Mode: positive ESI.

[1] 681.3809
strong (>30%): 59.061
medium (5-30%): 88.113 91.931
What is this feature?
Low-mass fragments fit 88.113 C5H14N+, 59.061 C2H7N2+. Eluted at 6.3 min.

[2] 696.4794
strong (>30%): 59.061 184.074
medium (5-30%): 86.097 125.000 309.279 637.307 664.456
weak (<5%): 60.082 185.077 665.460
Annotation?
Losses from the precursor: CH4O to 664.456. Low-mass fragments fit 86.097 C5H12N+, 59.061 C2H7N2+. Eluted at 5.2 min.

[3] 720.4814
strong (>30%): 184.074
medium (5-30%): 59.061 86.097 [C5H12N+] 125.000 [C2H6O4P+] 720.483 [C37H71NO10P+ precursor]
weak (<5%): 60.082
What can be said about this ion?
Tentative composition C37H71NO10P+. Estimated probability 0.75. Eluted at 5.6 min.

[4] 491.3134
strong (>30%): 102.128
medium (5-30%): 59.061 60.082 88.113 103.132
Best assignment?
Low-mass fragments fit 102.128 C6H16N+, 88.113 C5H14N+, 60.082 C3H10N+, 59.061 C2H7N2+. Candidate ion formulas, none certain: C27H43N2O6+ 0.12. Eluted at 5.8 min.

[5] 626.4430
strong (>30%): 59.061 73.029 [C3H5O2+] 159.081 [C11H11O+] 201.091 [C13H13O2+] 219.102 [C13H15O3+] 219.174 [C15H23O+] 385.165 [C22H25O6+]
medium (5-30%): 57.071 [C4H9+] 71.086 [C5H11+] 88.113 89.061 91.928 91.934 102.128 215.144 [C15H19O+] 259.250 275.165 [C17H23O3+] 278.350 331.227 [C21H31O3+] 422.140 441.230 [C26H33O6+] 525.798
Which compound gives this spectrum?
Tentative composition C38H60NO6+. Estimated probability 0.89. Eluted at 6.1 min.

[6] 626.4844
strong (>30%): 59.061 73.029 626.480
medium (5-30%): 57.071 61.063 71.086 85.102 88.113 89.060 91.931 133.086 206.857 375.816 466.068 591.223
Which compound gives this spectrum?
Low-mass fragments fit 89.060 C4H9O2+, 88.113 C5H14N+, 85.102 C6H13+, 73.029 C3H5O2+, 71.086 C5H11+, 59.061 C2H7N2+, 57.071 C4H9+. Eluted at 6.4 min.

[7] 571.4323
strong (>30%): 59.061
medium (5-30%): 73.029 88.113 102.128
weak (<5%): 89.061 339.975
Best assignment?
Low-mass fragments fit 102.128 C6H16N+, 88.113 C5H14N+, 73.029 C3H5O2+, 59.061 C2H7N2+. Candidate ion formulas, none certain: C31H59N2O7+ 0.34. Eluted at 6.2 min.

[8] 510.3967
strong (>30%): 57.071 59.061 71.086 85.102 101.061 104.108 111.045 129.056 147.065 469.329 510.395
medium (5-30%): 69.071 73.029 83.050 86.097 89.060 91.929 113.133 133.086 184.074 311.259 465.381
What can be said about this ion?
Low-mass fragments fit 113.133 C8H17+, 104.108 C5H14NO+, 89.060 C4H9O2+, 86.097 C5H12N+, 85.102 C6H13+, 83.050 C5H7O+, 73.029 C3H5O2+, 71.086 C5H11+, 69.071 C5H9+, 59.061 C2H7N2+, 57.071 C4H9+. Eluted at 6.0 min.

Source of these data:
Organism: Homo sapiens
Acquired on: Q-Exactive
Preparation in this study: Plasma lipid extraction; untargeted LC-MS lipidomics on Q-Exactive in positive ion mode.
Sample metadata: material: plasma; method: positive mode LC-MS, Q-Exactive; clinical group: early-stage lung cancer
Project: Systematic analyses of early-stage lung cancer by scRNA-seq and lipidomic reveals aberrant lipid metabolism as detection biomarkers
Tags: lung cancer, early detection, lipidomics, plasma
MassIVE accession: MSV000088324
